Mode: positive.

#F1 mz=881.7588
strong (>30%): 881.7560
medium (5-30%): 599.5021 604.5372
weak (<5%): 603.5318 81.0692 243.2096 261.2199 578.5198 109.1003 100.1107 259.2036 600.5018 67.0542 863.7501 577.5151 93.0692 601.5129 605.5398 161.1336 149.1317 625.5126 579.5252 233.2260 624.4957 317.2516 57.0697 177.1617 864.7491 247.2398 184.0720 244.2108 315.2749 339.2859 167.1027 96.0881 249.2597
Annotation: Ion formula probably C57H101O6+.
Annotated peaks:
- 881.7560 C57H101O6+ precursor
- 863.7501 C57H99O5+
- 603.5318 C39H71O4+
- 599.5021 C39H67O4+
- 243.2096 C18H27+
- 233.2260 C17H29+
- 149.1317 C11H17+
- 109.1003 C8H13+
- 93.0692 C7H9+
- 81.0692 C6H9+
- 67.0542 C5H7+
- 57.0697 C4H9+

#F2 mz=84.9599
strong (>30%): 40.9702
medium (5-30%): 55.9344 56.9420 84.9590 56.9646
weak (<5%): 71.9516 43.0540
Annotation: Likely inorganic or metal-containing ion.

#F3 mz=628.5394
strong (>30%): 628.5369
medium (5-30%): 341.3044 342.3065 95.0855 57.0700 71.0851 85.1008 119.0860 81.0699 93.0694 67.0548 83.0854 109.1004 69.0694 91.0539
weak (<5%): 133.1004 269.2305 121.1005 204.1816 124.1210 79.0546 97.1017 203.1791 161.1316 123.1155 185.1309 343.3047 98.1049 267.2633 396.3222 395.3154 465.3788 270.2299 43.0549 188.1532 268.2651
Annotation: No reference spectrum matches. No confident formula. Low-mass fragments fit 133.1004 C10H13+, 121.1005 C9H13+, 109.1004 C8H13+, 95.0855 C7H11+, 93.0694 C7H9+, 91.0539 C7H7+, 85.1008 C6H13+, 83.0854 C6H11+, 81.0699 C6H9+, 79.0546 C6H7+, 71.0851 C5H11+, 69.0694 C5H9+, 57.0700 C4H9+.

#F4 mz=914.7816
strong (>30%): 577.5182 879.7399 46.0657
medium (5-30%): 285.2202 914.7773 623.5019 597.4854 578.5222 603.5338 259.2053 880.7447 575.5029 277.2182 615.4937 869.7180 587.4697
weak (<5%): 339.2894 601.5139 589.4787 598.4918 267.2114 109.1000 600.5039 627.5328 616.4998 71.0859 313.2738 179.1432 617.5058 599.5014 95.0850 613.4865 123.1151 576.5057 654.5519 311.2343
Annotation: Ion formula probably C57H104NO7+.
Annotated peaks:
- 914.7773 C57H104NO7+ precursor
- 879.7399 C57H99O6+
- 603.5338 C39H71O4+
- 597.4854 C39H65O4+
- 577.5182 C37H69O4+
- 575.5029 C37H67O4+
- 339.2894 C21H39O3+
- 285.2202 C20H29O+
- 259.2053 C18H27O+

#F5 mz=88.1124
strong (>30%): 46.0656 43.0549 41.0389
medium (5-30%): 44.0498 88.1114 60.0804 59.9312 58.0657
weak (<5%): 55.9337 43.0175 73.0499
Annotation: Likely formula C5H13N ([M+H]+, ion C5H14N+). Class: Organonitrogen compounds.
Candidates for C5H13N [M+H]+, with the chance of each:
- N-ethylpropan-1-amine, CCCNCC (0.16)
- N,N-dimethylpropan-1-amine, CCCN(C)C (0.08)
- N-ethylpropan-2-amine, CCNC(C)C (0.04)
- methanidyl-methyl-propan-2-ylazanium, [CH2-][NH+](C)C(C)C (0.03)
- other (0.69)
Annotated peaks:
- 88.1114 C5H14N+ precursor
- 60.0804 C3H10N+
- 58.0657 C3H8N+
- 46.0656 C2H8N+
- 44.0498 C2H6N+
- 43.0549 C3H7+
- 41.0389 C3H5+

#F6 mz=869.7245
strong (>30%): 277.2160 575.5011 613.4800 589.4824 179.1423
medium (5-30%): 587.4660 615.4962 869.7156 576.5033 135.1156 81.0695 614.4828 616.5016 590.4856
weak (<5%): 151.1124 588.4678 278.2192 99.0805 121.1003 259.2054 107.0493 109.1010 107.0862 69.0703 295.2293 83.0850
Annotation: Ion formula probably C55H97O7+.
Annotated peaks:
- 869.7156 C55H97O7+ precursor
- 615.4962 C39H67O5+
- 613.4800 C39H65O5+
- 589.4824 C37H65O5+
- 587.4660 C37H63O5+
- 575.5011 C37H67O4+
- 277.2160 C18H29O2+
- 179.1423 C12H19O+
- 151.1124 C10H15O+
- 81.0695 C6H9+

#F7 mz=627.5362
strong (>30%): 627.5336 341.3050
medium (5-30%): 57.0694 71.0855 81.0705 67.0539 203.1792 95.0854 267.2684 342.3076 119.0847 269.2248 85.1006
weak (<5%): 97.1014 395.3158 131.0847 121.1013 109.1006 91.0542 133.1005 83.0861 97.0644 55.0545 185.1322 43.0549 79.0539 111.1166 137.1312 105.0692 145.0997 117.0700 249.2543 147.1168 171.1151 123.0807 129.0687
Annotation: Ion formula probably C41H71O4+.
Annotated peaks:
- 627.5336 C41H71O4+ precursor
- 395.3158 C24H43O4+
- 341.3050 C21H41O3+
- 267.2684 C18H35O+
- 203.1792 C15H23+
- 185.1322 C14H17+
- 133.1005 C10H13+
- 131.0847 C10H11+
- 121.1013 C9H13+
- 119.0847 C9H11+
- 109.1006 C8H13+
- 97.1014 C7H13+
- 97.0644 C6H9O+
- 95.0854 C7H11+
- 91.0542 C7H7+
- 85.1006 C6H13+
- 83.0861 C6H11+
- 81.0705 C6H9+
- 71.0855 C5H11+
- 67.0539 C5H7+
- 57.0694 C4H9+
- 55.0545 C4H7+
- 43.0549 C3H7+

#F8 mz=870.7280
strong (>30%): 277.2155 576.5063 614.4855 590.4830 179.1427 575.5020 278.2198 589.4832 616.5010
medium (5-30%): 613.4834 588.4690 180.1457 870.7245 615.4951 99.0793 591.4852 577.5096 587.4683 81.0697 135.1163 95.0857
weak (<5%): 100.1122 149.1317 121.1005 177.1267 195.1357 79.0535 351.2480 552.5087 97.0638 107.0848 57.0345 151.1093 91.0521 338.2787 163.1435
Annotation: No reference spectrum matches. No confident formula. Low-mass fragments fit 135.1163 C10H15+, 95.0857 C7H11+, 81.0697 C6H9+.

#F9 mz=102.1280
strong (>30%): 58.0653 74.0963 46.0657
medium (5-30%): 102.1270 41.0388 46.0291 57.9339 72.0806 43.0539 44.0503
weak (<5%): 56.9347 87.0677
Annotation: [M+H]+ of C6H15N, probably Triethylamine, CCN(CC)CC. Class: Organonitrogen compounds.
Candidates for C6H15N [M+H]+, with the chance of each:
- Triethylamine, CCN(CC)CC (0.79)
- other (0.21)
Annotated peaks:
- 102.1270 C6H16N+ precursor
- 74.0963 C4H12N+
- 72.0806 C4H10N+
- 58.0653 C3H8N+
- 46.0657 C2H8N+
- 44.0503 C2H6N+
- 43.0539 C3H7+
- 41.0388 C3H5+

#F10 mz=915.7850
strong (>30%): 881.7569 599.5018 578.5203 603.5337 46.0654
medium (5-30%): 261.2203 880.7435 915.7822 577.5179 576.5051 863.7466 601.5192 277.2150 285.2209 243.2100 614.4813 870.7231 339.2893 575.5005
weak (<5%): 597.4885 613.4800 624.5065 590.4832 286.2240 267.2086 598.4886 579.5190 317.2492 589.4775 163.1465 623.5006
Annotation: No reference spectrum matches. No confident formula. Mass differences fit H2O + NH3 to 880.7435. Low-mass fragments fit 46.0654 C2H8N+.

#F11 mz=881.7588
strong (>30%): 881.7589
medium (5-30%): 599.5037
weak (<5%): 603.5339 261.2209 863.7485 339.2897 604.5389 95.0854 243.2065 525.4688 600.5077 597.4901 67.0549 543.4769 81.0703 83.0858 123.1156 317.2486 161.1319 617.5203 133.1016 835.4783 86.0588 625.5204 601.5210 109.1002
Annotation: Likely formula C57H100O6 ([M+H]+, ion C57H101O6+).
Annotated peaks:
- 881.7589 C57H101O6+ precursor
- 863.7485 C57H99O5+
- 603.5339 C39H71O4+
- 599.5037 C39H67O4+
- 543.4769 C36H63O3+
- 339.2897 C21H39O3+
- 261.2209 C18H29O+
- 161.1319 C12H17+
- 133.1016 C10H13+
- 95.0854 C7H11+
- 83.0858 C6H11+
- 81.0703 C6H9+
- 67.0549 C5H7+

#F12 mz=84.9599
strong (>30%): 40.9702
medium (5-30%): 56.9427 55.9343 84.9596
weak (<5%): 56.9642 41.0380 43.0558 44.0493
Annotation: Likely inorganic or metal-containing ion.

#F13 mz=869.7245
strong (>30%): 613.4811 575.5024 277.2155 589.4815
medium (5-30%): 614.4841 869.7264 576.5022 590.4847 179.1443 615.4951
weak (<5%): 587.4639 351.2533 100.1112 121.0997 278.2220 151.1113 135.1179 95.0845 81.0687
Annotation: Ion formula probably C55H97O7+.
Annotated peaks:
- 869.7264 C55H97O7+ precursor
- 613.4811 C39H65O5+
- 589.4815 C37H65O5+
- 575.5024 C37H67O4+
- 351.2533 C21H35O4+
- 277.2155 C18H29O2+

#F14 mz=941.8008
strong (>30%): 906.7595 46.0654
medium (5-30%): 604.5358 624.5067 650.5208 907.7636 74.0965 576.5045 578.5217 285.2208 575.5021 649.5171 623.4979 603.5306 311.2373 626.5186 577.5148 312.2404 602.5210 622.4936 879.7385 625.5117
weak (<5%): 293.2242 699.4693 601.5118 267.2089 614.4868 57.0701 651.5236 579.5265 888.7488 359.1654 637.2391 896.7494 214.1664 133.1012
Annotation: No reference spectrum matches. No confident formula. Mass differences fit H2O + NH3 to 906.7595. Low-mass fragments fit 74.0965 C4H12N+, 46.0654 C2H8N+.

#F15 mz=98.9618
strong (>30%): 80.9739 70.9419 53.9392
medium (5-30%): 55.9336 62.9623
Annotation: Likely inorganic or metal-containing ion.

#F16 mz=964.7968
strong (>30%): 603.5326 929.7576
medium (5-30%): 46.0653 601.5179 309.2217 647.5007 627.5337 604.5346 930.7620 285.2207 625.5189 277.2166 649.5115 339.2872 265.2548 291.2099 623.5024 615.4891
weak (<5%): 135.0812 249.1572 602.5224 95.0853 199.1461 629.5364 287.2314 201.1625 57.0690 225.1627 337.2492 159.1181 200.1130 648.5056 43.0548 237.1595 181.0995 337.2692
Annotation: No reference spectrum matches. No confident formula. Mass differences fit H2O + NH3 to 929.7576. Low-mass fragments fit 46.0653 C2H8N+.

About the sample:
Organism or sample type: Homo sapiens
Acquired on: 6545 Q-TOF LC/MS
Dose: 25 uL injection
Project: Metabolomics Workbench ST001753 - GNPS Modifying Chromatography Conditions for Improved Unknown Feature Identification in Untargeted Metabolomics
